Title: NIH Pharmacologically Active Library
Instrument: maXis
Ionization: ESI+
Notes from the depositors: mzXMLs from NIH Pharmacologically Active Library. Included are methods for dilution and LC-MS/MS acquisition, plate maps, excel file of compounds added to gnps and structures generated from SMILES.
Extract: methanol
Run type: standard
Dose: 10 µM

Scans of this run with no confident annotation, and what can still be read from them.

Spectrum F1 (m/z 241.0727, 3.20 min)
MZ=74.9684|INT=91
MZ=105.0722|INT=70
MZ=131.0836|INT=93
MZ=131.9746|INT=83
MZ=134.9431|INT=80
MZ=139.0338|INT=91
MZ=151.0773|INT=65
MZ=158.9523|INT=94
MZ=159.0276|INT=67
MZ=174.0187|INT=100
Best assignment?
Tentative composition C10H10N4NaO2+. Another ion of the same compound would help confirm this. Some main peaks are unassigned, so the spectrum may be mixed.

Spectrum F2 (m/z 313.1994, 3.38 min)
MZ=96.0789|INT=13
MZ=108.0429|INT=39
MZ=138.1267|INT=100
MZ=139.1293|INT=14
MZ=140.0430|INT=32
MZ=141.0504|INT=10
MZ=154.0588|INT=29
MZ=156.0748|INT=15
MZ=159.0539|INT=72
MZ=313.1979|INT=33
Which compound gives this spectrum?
Tentatively Granisetron, CN1C2CCCC1CC(NC(=O)c1nn(C)c3ccccc13)C2 (C18H24N4O, [M+H]+). Estimated probability 0.61.
Assigned peaks: 96.0789 C6H10N+; 138.1267 C9H16N+; 159.0539 C9H7N2O+; 313.1979 C18H25N4O+ precursor
Structure candidates for C18H24N4O [M+H]+, most likely first: Granisetron, CN1C2CCCC1CC(NC(=O)c1nn(C)c3ccccc13)C2 0.61; CN1C2CCCC1CC(NC(=O)c1c3ccccc3nn1C)C2 0.04; not listed 0.35

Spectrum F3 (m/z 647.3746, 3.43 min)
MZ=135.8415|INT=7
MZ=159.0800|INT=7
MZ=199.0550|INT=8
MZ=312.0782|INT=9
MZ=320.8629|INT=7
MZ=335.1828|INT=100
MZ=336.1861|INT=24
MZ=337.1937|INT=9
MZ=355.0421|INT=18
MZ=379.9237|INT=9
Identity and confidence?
Likely Granisetron, CN1C2CCCC1CC(NC(=O)c1nn(C)c3ccccc13)C2 or a close isomer (C18H24N4O, [2M+Na]+). Another ion of the same compound would help confirm this. Estimated probability 0.73.
Assigned peaks: 159.0800 C11H11O+

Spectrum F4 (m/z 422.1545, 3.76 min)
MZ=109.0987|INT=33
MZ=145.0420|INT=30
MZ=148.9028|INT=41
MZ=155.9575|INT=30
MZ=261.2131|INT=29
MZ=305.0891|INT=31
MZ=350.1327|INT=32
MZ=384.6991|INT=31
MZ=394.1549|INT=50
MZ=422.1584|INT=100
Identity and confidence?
Tentative composition C22H25NNaO6+.

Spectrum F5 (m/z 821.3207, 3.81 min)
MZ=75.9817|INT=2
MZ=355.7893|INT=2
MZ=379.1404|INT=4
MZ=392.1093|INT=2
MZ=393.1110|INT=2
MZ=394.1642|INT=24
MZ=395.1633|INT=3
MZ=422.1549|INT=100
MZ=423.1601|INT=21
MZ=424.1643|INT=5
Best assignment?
Likely Colchicine, COc1cc2c(c(OC)c1OC)-c1ccc(OC)c(=O)cc1C(NC(C)=O)CC2 or a close isomer (C22H25NO6, [2M+Na]+). Another ion of the same compound would help confirm this. Estimated probability 0.79.

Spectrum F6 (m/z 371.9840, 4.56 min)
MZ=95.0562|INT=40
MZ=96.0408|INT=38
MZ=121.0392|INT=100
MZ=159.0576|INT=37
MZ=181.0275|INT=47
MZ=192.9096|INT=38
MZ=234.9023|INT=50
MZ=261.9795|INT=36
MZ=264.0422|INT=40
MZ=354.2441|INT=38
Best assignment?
[M+H]+ of C13H10ClN3O4S2, probably Lornoxicam, CN1C(C(=O)Nc2ccccn2)=C(O)c2sc(Cl)cc2S1(=O)=O. Estimated probability 0.79.
Structure candidates for C13H10ClN3O4S2 [M+H]+, most likely first: Lornoxicam, CN1C(C(=O)Nc2ccccn2)=C(O)c2sc(Cl)cc2S1(=O)=O 0.79; not listed 0.21

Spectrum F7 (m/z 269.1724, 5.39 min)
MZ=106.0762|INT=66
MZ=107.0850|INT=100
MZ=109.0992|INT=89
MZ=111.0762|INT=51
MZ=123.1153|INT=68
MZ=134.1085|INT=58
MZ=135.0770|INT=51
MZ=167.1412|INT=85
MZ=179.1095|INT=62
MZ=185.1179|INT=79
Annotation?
Tentative composition C15H25O4+. This scan alone may not settle the call. Estimated probability 0.78.
Assigned peaks: 107.0850 C8H11+; 109.0992 C8H13+; 123.1153 C9H15+; 167.1412 C11H19O+; 185.1179 C10H17O3+

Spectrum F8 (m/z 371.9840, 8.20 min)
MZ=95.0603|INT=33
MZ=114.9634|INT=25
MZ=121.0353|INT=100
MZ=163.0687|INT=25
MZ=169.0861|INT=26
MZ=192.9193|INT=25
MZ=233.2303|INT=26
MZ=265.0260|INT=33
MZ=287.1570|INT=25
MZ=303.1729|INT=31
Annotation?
Tentatively Lornoxicam, CN1C(C(=O)Nc2ccccn2)=C(O)c2sc(Cl)cc2S1(=O)=O (C13H10ClN3O4S2, [M+H]+).

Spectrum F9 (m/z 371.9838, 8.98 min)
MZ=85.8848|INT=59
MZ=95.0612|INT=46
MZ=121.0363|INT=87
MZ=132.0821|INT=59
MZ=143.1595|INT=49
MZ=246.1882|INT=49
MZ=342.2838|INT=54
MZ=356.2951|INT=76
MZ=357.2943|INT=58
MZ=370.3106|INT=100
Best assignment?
Tentative composition C13H11ClN3O4S2+. Some main peaks are unassigned, so the spectrum may be mixed.
